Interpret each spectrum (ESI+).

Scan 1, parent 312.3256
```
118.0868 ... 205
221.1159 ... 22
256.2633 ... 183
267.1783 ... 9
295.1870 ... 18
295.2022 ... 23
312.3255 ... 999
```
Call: Best ion formula, uncertain: C20H42NO+. The call may need more than this one scan. Observed at 3.8 min.

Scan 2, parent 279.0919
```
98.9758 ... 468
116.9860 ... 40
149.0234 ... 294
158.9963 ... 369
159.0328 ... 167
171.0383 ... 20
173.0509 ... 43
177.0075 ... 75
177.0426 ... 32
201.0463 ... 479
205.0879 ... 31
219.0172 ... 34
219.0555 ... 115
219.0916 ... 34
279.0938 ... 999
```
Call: Likely metal adduct ion. Observed at 3.9 min.

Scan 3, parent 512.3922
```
101.0594 ... 30 = C5H9O2+
133.0640 ... 81 = C9H9O+
133.0845 ... 31
177.0911 ... 666 = C11H13O2+
327.1799 ... 207 = C17H27O6+ (C12H27N lost)
327.2041 ... 62
379.3569 ... 34 = C25H47O2+ (C4H7NO4 lost)
390.9650 ... 37
421.3707 ... 102 = C27H49O3+ (C2H5NO3 lost)
449.3560 ... 33
467.3640 ... 45
467.3996 ... 27
477.3509 ... 45
477.3916 ... 41
495.3645 ... 76
495.3917 ... 67 = C29H53NO5+•
512.3967 ... 999 = C29H54NO6+ precursor
```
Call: Likely formula C29H50O6 ([M+NH4]+, ion C29H54NO6+). This scan alone may not settle the call. Observed at 3.9 min.

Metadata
Source: Homo sapiens
Study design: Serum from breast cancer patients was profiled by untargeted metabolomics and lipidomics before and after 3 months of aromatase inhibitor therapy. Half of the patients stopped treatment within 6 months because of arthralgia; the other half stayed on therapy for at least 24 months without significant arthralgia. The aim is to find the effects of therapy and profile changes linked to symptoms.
Sample metadata: treatment: before aromatase inhibitor therapy; material: serum; method: positive mode; clinical group: stopped therapy within 6 months due to arthralgia; time: baseline
Data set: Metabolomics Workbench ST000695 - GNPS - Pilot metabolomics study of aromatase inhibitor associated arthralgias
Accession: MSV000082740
